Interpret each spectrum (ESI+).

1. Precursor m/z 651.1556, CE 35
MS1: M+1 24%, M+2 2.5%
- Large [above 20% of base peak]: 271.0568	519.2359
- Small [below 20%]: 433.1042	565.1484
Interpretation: Best ion formula, uncertain: C29H31O17+. This spectrum alone may not be enough to confirm it. Observed at 4535 s.

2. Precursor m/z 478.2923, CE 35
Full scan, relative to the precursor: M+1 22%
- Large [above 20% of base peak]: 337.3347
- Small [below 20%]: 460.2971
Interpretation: Tentatively the lipid LPE 18:2 (C23H44NO7P, [M+H]+). A better scan would help confirm this. (p = 0.69). Observed at 4669 s.

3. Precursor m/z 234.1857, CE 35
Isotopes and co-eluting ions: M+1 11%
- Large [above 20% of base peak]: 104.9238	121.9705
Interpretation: Best ion formula, uncertain: C15H24NO+. A better scan would help confirm this. Much of the strong signal is not assigned to this ion. Observed at 4775 s.

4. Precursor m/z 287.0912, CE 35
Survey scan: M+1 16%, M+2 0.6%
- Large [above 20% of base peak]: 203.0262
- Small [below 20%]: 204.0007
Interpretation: Best ion formula, uncertain: C16H15O5+. A better scan would help confirm this. Much of the strong signal is not assigned to this ion. Observed at 4534 s.

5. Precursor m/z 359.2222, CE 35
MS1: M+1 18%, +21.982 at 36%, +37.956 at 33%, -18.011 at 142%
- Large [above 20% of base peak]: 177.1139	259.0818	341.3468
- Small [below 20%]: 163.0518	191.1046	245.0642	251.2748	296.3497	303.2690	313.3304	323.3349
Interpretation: Best ion formula, uncertain: C22H31O4+. This ion alone may not settle the call. Much of the strong signal is not assigned to this ion. Observed at 4682 s.

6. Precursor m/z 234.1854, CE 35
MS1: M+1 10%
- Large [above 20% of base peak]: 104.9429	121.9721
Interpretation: Best ion formula, uncertain: C15H24NO+. A better scan would help confirm this. Much of the strong signal is not assigned to this ion. Observed at 4777 s.

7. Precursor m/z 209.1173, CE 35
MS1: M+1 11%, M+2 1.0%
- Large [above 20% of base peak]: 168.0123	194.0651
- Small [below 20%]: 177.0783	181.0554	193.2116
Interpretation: Best ion formula, uncertain: C12H17O3+. Much of the strong signal is not assigned to this ion. Observed at 4648 s.

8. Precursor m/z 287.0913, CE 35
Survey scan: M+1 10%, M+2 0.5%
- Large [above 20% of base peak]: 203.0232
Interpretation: Best ion formula, uncertain: C16H15O5+. A better scan would help confirm this. Much of the strong signal is not assigned to this ion. Observed at 4586 s.

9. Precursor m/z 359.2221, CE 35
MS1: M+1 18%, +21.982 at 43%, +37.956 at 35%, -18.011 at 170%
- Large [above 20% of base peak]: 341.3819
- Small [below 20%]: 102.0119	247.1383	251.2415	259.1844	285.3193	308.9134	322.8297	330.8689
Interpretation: Best ion formula, uncertain: C22H31O4+. A better scan would help confirm this. Much of the strong signal is not assigned to this ion. Observed at 4707 s.

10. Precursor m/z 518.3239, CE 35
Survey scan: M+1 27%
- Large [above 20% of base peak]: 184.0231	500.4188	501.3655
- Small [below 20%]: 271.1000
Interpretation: Best ion formula, uncertain: C26H49NO7P+. A better scan would help confirm this. Much of the strong signal is not assigned to this ion. Observed at 4607 s.

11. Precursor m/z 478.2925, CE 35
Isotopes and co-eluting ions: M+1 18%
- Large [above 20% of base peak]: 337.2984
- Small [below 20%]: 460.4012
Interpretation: Tentatively the lipid LPE 18:2 (C23H44NO7P, [M+H]+). A better scan would help confirm this. (p = 0.69). Observed at 4666 s.

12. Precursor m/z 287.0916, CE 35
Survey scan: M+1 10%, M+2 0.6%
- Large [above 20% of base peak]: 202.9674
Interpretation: Best ion formula, uncertain: C16H15O5+. A better scan would help confirm this. Much of the strong signal is not assigned to this ion. Observed at 4609 s.

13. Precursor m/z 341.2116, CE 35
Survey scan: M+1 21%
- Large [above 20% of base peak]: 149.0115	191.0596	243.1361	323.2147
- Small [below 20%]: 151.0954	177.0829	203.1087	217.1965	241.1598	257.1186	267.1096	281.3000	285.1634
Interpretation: Best ion formula, uncertain: C22H29O3+. A better scan would help confirm this. Much of the strong signal is not assigned to this ion. Observed at 4682 s.

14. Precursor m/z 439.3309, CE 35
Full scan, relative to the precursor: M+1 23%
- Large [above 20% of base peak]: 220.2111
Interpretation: Composition C28H43N2O2+; not identified further. A better scan would help confirm this. Much of the strong signal is not assigned to this ion. Observed at 4554 s.

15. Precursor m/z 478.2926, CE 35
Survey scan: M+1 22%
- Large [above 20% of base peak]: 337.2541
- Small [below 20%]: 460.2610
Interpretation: Tentatively the lipid LPE 18:2 (C23H44NO7P, [M+H]+). A better scan would help confirm this. (p = 0.69). Observed at 4671 s.

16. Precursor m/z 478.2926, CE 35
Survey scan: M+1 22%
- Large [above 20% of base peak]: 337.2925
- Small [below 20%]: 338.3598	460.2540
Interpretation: Best ion formula, uncertain: C23H45NO7P+. A better scan would help confirm this. Observed at 4672 s.

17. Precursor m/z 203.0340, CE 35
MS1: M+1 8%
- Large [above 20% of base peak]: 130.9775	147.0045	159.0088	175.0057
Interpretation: Likely calcium adduct ion: CaC6H10N3ONa+. (p = 0.57). Observed at 4510 s.

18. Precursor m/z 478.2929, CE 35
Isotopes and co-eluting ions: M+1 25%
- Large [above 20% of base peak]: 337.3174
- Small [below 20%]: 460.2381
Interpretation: Best ion formula, uncertain: C23H45NO7P+. A better scan would help confirm this. Observed at 4674 s.

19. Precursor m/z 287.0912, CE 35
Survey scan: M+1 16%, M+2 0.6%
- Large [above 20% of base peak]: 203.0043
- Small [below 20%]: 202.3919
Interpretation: Best ion formula, uncertain: C16H15O5+. A better scan would help confirm this. Much of the strong signal is not assigned to this ion. Observed at 4534 s.

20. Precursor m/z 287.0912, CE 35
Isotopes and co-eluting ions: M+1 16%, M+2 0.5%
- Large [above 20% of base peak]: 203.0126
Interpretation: Best ion formula, uncertain: C16H15O5+. A better scan would help confirm this. (p = 0.83). Observed at 4531 s.
Ranked candidates for C16H14O5 [M+H]+: 0.19 Oxypeucedanin, CC1(C)OC1COc1c2ccoc2cc2oc(=O)ccc12 | 0.03 Pabulenol, C=C(C)C(O)COc1c2ccoc2cc2oc(=O)ccc12 | 0.78 not listed

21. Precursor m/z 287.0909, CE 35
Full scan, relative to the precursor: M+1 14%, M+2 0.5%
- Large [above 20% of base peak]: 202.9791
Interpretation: Best ion formula, uncertain: C16H15O5+. A better scan would help confirm this. Much of the strong signal is not assigned to this ion. Observed at 4511 s.

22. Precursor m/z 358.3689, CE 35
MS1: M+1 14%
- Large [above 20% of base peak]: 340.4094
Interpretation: Composition C22H48NO2+; not identified further. A better scan would help confirm this. Much of the strong signal is not assigned to this ion. Observed at 4758 s.

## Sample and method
Listed for the study as a whole: Petroselinum crispum, blank sample
MS platform: LTQ-FT (Thermo Fisher Scientific)
This injection: treatment: cultivation shelf grown, 34S labeled; tissue: shoot; cultivar: Paramount
Study: LC-MS analysis of parsley
Accession: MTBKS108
